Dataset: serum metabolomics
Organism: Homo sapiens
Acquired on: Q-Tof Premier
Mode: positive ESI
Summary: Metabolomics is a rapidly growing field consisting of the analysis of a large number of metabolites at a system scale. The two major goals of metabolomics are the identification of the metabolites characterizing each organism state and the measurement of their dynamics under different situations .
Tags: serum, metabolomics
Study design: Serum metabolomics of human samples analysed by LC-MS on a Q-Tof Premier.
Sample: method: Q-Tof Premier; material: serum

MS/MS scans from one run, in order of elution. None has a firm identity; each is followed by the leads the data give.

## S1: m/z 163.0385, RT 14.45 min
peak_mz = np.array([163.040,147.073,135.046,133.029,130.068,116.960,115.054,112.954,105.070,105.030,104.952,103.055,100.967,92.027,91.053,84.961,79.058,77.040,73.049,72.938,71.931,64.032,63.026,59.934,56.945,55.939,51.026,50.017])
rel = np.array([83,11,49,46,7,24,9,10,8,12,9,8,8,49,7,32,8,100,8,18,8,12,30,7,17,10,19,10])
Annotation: Precursor loses CH2O to 133.029. Ion C9H7O3+, likely [M+H]+ of C9H6O3; structure open.

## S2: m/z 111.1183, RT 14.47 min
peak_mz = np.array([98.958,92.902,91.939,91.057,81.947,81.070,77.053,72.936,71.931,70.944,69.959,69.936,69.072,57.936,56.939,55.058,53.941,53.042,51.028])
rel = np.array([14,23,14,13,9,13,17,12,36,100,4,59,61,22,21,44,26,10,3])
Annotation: Precursor loses C3H6 to 69.072. Fragments with one fitting formula: 81.070 C6H9+, 69.072 C5H9+.

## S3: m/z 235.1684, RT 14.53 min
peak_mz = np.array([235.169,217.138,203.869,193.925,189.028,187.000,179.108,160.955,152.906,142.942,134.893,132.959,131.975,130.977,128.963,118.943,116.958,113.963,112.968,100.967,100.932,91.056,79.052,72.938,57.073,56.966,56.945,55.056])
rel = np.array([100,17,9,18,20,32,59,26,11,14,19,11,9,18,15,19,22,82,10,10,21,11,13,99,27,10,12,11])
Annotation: Precursor loses C4H8 to 179.108. Ion formula probably C15H23O2+. The call may need more than this one scan. Some main peaks are unassigned, so the spectrum may be mixed.

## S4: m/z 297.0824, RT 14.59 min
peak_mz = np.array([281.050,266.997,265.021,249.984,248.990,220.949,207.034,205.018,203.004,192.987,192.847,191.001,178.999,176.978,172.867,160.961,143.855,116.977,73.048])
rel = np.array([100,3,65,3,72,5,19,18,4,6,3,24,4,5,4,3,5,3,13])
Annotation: Likely siloxane background ion.
